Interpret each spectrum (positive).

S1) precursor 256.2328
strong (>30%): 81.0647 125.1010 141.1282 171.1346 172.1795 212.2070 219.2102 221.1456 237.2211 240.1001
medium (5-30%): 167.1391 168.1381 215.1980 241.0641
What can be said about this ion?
Unassigned. Retention 235 s.

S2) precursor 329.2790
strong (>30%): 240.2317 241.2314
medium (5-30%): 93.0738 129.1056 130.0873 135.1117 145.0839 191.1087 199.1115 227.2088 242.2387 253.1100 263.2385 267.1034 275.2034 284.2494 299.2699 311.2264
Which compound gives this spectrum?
Tentative composition C18H37N2O3+. Much of the strong signal is not assigned to this ion. Retention 278 s.

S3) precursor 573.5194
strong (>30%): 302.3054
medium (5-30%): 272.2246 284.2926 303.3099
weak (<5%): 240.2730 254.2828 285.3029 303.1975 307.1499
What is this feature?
Ranked ion formulas (unconfirmed): C33H69N2O5+ (score 0.11, explains 57%). Retention 346 s.

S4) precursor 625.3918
strong (>30%): 625.3940 [C32H58NaO10+ (precursor)]
medium (5-30%): 323.2210 324.2249
weak (<5%): 106.0473 118.0869 143.1081 242.2849 251.0118 271.1458 291.1591 [C17H23O4+] 303.1455 [C14H23O7+] 303.1939 429.3143 439.2845 622.0303 622.3867 622.4589 623.4273
Which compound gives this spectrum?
[M+Na]+ of C32H58O10; best candidate, uncertain: Igepal CA, CC(C)(C)CC(C)(C)c1ccc(OCCOCCOCCOCCOCCOCCOCCOCCOCCO)cc1. Likely class: Benzene and substituted derivatives. This ion alone may not settle the call. (p = 0.54). Retention 367 s.

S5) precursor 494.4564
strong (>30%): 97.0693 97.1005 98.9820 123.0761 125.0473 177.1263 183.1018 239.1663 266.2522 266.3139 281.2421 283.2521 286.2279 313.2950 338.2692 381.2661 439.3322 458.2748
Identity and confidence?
Tentative composition C31H60NO3+. This scan alone may not settle the call. Much of the strong signal is not assigned to this ion. Retention 496 s.

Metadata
Organism: Homo sapiens
MS platform: maXis
Preparation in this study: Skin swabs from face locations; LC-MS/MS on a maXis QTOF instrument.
Time: day 14, 88 hours after use
Material: facial skin swab
Treatment: Colgate facial cleanser
Study: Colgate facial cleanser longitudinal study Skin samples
Tags: Facial cleanser, skin, temporal
